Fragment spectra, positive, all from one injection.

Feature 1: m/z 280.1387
55.019 4
57.034 5 C3H5O+
69.034 4
70.066 4
73.029 3
84.045 5 C4H6NO+
85.029 10 C4H5O2+
96.045 5 C5H6NO+
97.029 7 C5H5O2+
99.045 5 C5H7O2+
107.050 27 C7H7O+
119.050 3
121.065 31 C8H9O+
127.040 8 C6H7O3+
135.068 7
136.076 52 C8H10NO+
138.055 7 C7H8NO2+
145.066 4 C10H9O+
146.061 8 C9H8NO+
148.076 100 C9H10NO+
150.092 11 C9H12NO+
156.066 8
160.076 41 C10H10NO+
164.986 4
172.076 7
178.087 27 C10H12NO2+
184.077 4
190.087 6 C11H12NO2+ (loss of H10O5)
202.088 10
206.995 6
214.088 5
216.125 4
220.097 11
244.098 4
244.123 4
262.109 16
Assignment: Tentative composition C11H22NO7+. Estimated probability 0.56. It comes off at 3.6 min.

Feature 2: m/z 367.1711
57.034 10 C3H5O+
69.034 14 C4H5O+
70.066 15 C4H8N+
72.082 15 C4H10N+
81.034 11 C5H5O+
84.045 27 C4H6NO+
84.081 18 C5H10N+
85.029 19 C4H5O2+
86.097 16 C5H12N+
95.050 15 C6H7O+
97.029 14 C5H5O2+
109.029 23 C6H5O2+
111.045 10 C6H7O2+
117.055 13 C5H9O3+
126.056 9 C6H8NO2+
127.039 25 C6H7O3+
130.050 13 C5H8NO3+
132.102 23 C6H14NO2+
142.050 12 C6H8NO3+
159.024 9
174.091 9
176.108 12 C11H14NO+
177.035 34
187.109 18 C8H15N2O3+
192.066 87 C10H10NO3+
196.097 9 C10H14NO3+
205.119 14 C8H17N2O4+
207.114 13 C11H15N2O2+
220.059 12
247.077 17 C5H15N2O9+
283.130 100 C13H19N2O5+ (loss of CH8O4)
305.152 10
313.140 18 C14H21N2O6+ (loss of 3 H2O)
331.151 17 C14H23N2O7+ (loss of 2 H2O)
349.105 20
349.146 14
Assignment: Tentative composition C14H27N2O9+. This spectrum alone may not be enough to confirm it. Estimated probability 0.68. It comes off at 3.7 min.

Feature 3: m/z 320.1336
70.066 33 C4H8N+
72.082 51 C4H10N+
85.029 13 C4H5O2+
86.060 13 C4H8NO+
86.097 36 C5H12N+
97.029 13 C5H5O2+
98.976 16
114.055 14 C5H8NO2+
116.071 19 C5H10NO2+
117.055 47 C5H9O3+
128.071 43 C6H10NO2+
132.103 36 C6H14NO2+
158.082 21 C7H12NO3+
173.013 28
176.092 13 C7H14NO4+
177.034 15
179.082 37
187.055 14
187.108 100
188.092 12 C8H14NO4+
191.023 42
194.082 12 C10H12NO3+
203.997 35
216.087 15 C9H14NO5+
224.092 19 C11H14NO4+ (loss of C2H8O4)
233.035 43
242.103 19 C11H16NO5+ (loss of C2H6O3)
246.005 24
254.102 18
256.118 23 C12H18NO5+ (loss of CH2O2 + H2O)
266.103 13 C13H16NO5+ (loss of 3 H2O)
274.132 43
284.114 50 C13H18NO6+ (loss of 2 H2O)
302.125 82 C13H20NO7+ (loss of H2O)
302.159 13
320.137 73 C13H22NO8+ (precursor)
Assignment: Likely formula C13H21NO8 ([M+H]+, ion C13H22NO8+). This scan alone may not settle the call. Estimated probability 0.88. It comes off at 3.7 min.

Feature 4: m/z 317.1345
70.066 39 C4H8N+
71.069 9
81.034 9 C5H5O+
84.045 21 C4H6NO+
84.082 47 C5H10N+
86.097 16 C5H12N+
97.029 22 C5H5O2+
101.108 8 C5H13N2+
116.071 8 C5H10NO2+
128.071 8 C6H10NO2+
129.103 63 C6H13N2O+
130.050 11 C5H8NO3+
142.050 11 C6H8NO3+
142.087 87 C7H12NO2+
144.102 10 C7H14NO2+
156.066 8 C7H10NO3+
166.049 6
173.093 7 C7H13N2O3+
189.124 6 C8H17N2O3+
197.094 6 C9H13N2O3+
197.165 8
200.111 6
209.093 6 C10H13N2O3+
219.009 7
223.108 10 C11H15N2O3+ (loss of C2H6O4)
239.103 9 C11H15N2O4+ (loss of C2H6O3)
242.059 6
253.084 22
253.118 24
271.130 100 C12H19N2O5+ (loss of CH2O2)
272.129 8
281.116 8
299.127 36
299.168 7
300.148 6
317.137 65 C13H21N2O7+ (precursor)
Assignment: Tentative composition C13H21N2O7+. This ion alone may not settle the call. Estimated probability 0.88. It comes off at 3.7 min.

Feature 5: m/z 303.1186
70.066 15 C4H8N+
72.082 9 C4H10N+
81.034 7 C5H5O+
84.045 5 C4H6NO+
84.082 6 C5H10N+
97.029 14 C5H5O2+
99.045 7 C5H7O2+
125.060 10 C7H9O2+
128.071 9 C6H10NO2+
130.087 6 C6H12NO2+
140.072 7 C7H10NO2+
142.050 13 C6H8NO3+
142.087 5 C7H12NO2+
142.123 33 C8H16NO+
159.077 10 C6H11N2O3+
169.062 6 C7H9N2O3+
170.013 43
173.012 5
177.035 6
179.082 20 C9H11N2O2+
188.024 100
205.029 10
206.034 31 C9H6N2O4+•
221.093 41 C11H13N2O3+ (loss of CH6O4)
225.088 69 C10H13N2O4+ (loss of C2H6O3)
239.103 15 C11H15N2O4+ (loss of CH2O2 + H2O)
239.141 5
243.045 8
249.088 7 C12H13N2O4+ (loss of 3 H2O)
255.098 7 C11H15N2O5+ (loss of CH4O2)
257.114 7 C11H17N2O5+ (loss of CH2O2)
267.099 27 C12H15N2O5+ (loss of 2 H2O)
267.135 8
285.110 46 C12H17N2O6+ (loss of H2O)
285.148 15
303.123 34 C12H19N2O7+ (precursor)
Assignment: Likely formula C12H18N2O7 ([M+H]+, ion C12H19N2O7+). Estimated probability 0.78. It comes off at 3.7 min.

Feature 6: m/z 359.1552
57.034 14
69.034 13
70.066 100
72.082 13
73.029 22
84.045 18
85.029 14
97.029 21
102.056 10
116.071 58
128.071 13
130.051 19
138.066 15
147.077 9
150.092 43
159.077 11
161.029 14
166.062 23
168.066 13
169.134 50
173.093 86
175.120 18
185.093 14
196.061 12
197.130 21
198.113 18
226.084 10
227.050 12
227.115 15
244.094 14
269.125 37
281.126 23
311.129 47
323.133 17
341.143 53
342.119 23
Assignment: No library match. Ranked ion formulas (unconfirmed): C14H23N4O7+, score 0.23. Losses from the precursor: C5H8O4 to 227.115. Fragments with one fitting formula: 173.093 C7H13N2O3+, 169.134 C9H17N2O+, 168.066 C8H10NO3+, 159.077 C6H11N2O3+, 150.092 C9H12NO+, 147.077 C5H11N2O3+, 130.051 C5H8NO3+, 128.071 C6H10NO2+, 116.071 C5H10NO2+, 102.056 C4H8NO2+, 97.029 C5H5O2+, 85.029 C4H5O2+, 84.045 C4H6NO+, 72.082 C4H10N+, 70.066 C4H8N+, 69.034 C4H5O+. Often a marker: 84.045 (glutamate or glutamine fragment), 70.066 (proline immonium); isomers are possible. It comes off at 3.7 min.

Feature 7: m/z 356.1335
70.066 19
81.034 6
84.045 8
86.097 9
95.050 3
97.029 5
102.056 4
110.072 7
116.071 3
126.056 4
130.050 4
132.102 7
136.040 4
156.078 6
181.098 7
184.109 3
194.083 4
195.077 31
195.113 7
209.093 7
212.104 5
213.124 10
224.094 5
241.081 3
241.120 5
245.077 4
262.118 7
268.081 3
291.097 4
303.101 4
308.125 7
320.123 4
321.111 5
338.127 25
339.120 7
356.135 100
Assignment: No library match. No formula scored well. Losses from the precursor: C6H10O5 to 194.083. Fragments with one fitting formula: 156.078 C6H10N3O2+, 132.102 C6H14NO2+, 130.050 C5H8NO3+, 126.056 C6H8NO2+, 116.071 C5H10NO2+, 110.072 C5H8N3+, 102.056 C4H8NO2+, 97.029 C5H5O2+, 95.050 C6H7O+, 86.097 C5H12N+, 84.045 C4H6NO+, 81.034 C5H5O+, 70.066 C4H8N+. Often a marker: 110.072 (histidine immonium), 86.097 (leucine or isoleucine immonium), 84.045 (glutamate or glutamine fragment); isomers are possible. It comes off at 3.7 min.

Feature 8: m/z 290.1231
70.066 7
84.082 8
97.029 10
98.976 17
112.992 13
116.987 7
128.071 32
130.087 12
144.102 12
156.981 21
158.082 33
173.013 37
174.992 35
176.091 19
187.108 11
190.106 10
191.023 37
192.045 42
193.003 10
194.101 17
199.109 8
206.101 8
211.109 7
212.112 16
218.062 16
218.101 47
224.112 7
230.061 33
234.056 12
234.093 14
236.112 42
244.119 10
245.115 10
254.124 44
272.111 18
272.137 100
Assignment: Tentative composition C12H20NO7+. It comes off at 3.7 min.

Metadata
Source given for the study: cereal vinegar sediment (food)
Mass spectrometer: Q Exactive HF-X
Study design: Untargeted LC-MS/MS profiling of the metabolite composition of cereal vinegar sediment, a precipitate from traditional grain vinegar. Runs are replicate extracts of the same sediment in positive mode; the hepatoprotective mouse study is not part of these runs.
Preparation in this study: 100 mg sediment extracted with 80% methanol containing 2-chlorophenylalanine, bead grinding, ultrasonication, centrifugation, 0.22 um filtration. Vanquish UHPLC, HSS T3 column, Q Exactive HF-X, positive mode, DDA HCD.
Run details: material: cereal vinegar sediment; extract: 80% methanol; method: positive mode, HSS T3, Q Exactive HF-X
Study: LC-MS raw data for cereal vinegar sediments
